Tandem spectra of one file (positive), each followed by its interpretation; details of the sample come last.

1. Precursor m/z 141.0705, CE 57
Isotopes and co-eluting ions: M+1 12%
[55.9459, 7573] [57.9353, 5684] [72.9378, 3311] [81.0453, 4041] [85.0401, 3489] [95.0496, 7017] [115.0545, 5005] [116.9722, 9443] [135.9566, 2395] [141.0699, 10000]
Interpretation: The ion is C11H9+. May be an in-source fragment. Much of the strong signal is not assigned to this ion. It comes off at 56 s.

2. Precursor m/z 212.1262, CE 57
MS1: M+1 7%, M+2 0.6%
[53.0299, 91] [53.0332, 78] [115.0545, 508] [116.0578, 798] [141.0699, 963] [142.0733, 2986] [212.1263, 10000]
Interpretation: The ion is C14H15N2+. What was isolated is the M+1 isotope of that ion. It comes off at 55 s.

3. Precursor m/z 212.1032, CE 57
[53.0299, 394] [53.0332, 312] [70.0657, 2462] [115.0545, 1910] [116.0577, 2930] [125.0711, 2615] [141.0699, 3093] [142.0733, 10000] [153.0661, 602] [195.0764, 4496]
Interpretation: Best ion formula, uncertain: C9H14N3O3+. Estimated probability 0.78. The spectrum may be mixed. It comes off at 64 s.
Assigned peaks: 70.0657 C4H8N+ | 125.0711 C6H9N2O+ (loss of C3H5NO2) | 153.0661 C7H9N2O2+ (loss of C2H5NO) | 195.0764 C9H11N2O3+ (loss of NH3)

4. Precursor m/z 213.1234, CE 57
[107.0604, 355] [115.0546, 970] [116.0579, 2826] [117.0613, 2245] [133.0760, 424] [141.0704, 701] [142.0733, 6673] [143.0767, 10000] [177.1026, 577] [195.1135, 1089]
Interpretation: No formula scored well. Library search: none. The spectrum may be mixed. It comes off at 61 s.

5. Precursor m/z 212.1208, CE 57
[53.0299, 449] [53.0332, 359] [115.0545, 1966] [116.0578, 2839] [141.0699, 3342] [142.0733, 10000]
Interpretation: Best ion formula, uncertain: C10H16N3O2+. What was isolated is the M+2 isotope of that ion. Estimated probability 0.61. The spectrum may be mixed. It comes off at 60 s.

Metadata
Mass spectrometer: Thermo Q Exactive HF hybrid Orbitrap
Run details: dose: 20 µM; medium: Brain Heart Infusion; run type: medium control; material: bacterial growth medium; treatment: Naphazolinehydrochloride; sample source: bacterial growth media
Study: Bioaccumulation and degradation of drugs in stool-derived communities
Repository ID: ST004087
